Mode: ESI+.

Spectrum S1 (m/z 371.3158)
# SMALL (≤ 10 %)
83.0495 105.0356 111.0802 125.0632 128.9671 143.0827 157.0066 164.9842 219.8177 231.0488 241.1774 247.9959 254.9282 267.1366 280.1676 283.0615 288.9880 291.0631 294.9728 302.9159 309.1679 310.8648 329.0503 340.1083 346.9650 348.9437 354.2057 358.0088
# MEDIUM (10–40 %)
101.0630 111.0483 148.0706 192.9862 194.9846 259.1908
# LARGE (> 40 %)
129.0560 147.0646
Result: Ion formula C22H43O4+; adduct and structure open. Observed at 4.2 min.

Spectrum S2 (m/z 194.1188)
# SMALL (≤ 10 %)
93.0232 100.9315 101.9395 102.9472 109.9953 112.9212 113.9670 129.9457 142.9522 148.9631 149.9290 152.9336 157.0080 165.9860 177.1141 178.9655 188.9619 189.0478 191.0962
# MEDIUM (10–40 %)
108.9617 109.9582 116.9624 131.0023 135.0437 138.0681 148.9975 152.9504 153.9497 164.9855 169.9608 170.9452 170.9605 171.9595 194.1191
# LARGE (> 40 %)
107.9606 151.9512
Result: Reads as inorganic or metal-containing ion. Confidence 0.80. Observed at 4.3 min.

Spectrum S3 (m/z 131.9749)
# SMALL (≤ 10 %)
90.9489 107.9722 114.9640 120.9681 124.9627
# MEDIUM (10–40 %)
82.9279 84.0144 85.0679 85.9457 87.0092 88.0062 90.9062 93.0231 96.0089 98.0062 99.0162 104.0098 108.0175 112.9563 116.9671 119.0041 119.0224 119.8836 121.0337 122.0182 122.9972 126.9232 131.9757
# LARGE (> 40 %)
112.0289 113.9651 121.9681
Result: Precursor loses H2O to 113.9651. Observed at 4.3 min.

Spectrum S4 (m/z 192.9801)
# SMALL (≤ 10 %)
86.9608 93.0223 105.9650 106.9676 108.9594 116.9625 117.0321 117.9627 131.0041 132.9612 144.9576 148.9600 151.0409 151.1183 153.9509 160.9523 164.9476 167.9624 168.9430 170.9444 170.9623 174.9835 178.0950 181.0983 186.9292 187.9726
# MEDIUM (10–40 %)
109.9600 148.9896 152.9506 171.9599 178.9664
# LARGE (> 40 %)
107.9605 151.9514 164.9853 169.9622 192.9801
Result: Reads as inorganic or metal-containing ion. Confidence 0.80. Observed at 4.3 min.

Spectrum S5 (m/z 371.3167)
# SMALL (≤ 10 %)
83.0516 101.0607 [C5H9O2+] 112.0458 116.9606 131.0027 146.9754 148.0692 149.0130 154.9673 171.9722 173.0802 190.9772 192.8612 192.9836 198.9986 203.9668 229.9216 237.0333 243.9946 250.1282 270.8658 281.1370 287.0777 291.8829 313.1033 318.9007 338.9865 341.3420 346.8843 346.9526 348.6638 357.9247
# MEDIUM (10–40 %)
111.0438 [C6H7O2+] 147.0651 [C6H11O4+] 164.9828
# LARGE (> 40 %)
129.0554 [C6H9O3+]
Result: Tentative composition C22H43O4+. Confidence 0.88. Observed at 4.3 min.

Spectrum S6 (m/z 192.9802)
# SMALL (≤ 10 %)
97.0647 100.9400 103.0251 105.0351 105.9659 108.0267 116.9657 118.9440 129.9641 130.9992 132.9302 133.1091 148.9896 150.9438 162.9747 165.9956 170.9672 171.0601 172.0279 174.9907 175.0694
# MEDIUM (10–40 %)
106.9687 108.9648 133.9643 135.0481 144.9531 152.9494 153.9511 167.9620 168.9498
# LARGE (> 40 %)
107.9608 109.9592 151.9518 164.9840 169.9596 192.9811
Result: Reads as inorganic or metal-containing ion. Confidence 0.80. Observed at 4.3 min.

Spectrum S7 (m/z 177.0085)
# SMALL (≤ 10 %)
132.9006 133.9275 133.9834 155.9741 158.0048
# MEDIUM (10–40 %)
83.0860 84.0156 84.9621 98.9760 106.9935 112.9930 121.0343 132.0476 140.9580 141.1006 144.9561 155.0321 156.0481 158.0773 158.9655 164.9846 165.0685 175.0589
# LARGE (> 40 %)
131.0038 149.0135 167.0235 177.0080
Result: Precursor loses CO to 149.0135, CH2O2 to 131.0038, CH2O2 + H2O to 112.9930. Observed at 4.3 min.

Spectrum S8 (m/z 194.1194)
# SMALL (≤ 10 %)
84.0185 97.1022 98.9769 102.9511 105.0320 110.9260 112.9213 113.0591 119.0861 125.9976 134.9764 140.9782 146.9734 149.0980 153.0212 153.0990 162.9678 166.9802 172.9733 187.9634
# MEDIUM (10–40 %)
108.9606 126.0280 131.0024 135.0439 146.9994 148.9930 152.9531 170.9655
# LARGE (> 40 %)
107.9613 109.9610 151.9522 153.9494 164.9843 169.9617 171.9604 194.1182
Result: Reads as inorganic or metal-containing ion. Confidence 0.80. Observed at 4.3 min.

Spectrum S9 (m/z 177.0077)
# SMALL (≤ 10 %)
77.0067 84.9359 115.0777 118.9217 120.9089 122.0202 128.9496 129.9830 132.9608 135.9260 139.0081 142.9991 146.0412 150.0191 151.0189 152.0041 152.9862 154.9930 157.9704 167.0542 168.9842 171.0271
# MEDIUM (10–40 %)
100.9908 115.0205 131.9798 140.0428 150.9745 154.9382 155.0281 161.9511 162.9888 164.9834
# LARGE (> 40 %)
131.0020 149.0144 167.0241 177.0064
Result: Precursor loses CO to 149.0144, CH2O2 to 131.0020. Observed at 4.3 min.

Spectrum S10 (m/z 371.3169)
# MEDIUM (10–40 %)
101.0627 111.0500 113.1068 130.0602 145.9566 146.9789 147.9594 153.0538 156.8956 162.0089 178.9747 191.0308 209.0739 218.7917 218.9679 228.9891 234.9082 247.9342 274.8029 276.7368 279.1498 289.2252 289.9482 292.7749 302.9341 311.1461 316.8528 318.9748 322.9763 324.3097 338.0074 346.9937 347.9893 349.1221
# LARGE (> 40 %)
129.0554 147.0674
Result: Tentative composition C22H43O4+. A better scan would help confirm this. Some main peaks are unassigned, so the spectrum may be mixed. Observed at 4.3 min.

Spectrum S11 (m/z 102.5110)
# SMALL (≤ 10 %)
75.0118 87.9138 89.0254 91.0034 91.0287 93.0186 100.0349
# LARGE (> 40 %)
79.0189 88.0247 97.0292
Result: Unknown. Observed at 4.3 min.

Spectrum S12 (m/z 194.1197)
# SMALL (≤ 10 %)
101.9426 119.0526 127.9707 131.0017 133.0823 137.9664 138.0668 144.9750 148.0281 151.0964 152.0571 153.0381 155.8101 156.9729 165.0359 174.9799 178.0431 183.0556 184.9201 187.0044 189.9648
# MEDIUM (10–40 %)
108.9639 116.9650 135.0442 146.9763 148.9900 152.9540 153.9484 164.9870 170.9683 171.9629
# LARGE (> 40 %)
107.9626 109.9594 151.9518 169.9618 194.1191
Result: Reads as inorganic or metal-containing ion. Confidence 0.80. Observed at 4.3 min.

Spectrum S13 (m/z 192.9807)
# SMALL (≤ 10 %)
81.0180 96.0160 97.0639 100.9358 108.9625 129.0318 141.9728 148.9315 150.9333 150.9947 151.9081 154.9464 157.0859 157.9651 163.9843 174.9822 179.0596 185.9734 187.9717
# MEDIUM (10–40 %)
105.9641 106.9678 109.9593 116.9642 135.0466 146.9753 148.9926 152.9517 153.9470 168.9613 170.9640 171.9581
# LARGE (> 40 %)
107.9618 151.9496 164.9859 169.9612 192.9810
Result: Reads as inorganic or metal-containing ion. Confidence 0.80. Observed at 4.3 min.

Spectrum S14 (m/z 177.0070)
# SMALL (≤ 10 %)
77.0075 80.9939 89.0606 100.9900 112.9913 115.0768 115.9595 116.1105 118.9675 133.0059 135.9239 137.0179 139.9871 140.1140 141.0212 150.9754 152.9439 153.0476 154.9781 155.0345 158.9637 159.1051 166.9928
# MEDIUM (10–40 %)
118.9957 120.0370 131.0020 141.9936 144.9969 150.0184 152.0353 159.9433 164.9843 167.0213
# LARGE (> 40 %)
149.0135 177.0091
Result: Precursor loses CO to 149.0135, CH2O2 to 131.0020. Observed at 4.3 min.

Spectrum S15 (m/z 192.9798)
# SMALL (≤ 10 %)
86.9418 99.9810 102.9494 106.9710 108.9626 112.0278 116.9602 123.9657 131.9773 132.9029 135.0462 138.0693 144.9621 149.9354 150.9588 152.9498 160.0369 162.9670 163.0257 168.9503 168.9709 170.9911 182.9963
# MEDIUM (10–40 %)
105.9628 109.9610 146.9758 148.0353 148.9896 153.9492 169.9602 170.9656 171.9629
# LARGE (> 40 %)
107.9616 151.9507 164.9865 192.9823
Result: Reads as inorganic or metal-containing ion. Confidence 0.80. Observed at 4.4 min.

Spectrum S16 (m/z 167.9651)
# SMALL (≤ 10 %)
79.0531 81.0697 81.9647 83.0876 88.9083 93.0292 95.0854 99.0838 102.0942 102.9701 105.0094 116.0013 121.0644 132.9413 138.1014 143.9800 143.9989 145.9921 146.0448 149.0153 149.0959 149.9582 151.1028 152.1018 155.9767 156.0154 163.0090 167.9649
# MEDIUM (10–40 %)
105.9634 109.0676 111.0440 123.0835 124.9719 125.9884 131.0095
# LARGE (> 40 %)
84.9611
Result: Not annotated. Observed at 4.4 min.

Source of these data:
Mass spectrometer: maXis 4G
This injection: run type: blank
Study: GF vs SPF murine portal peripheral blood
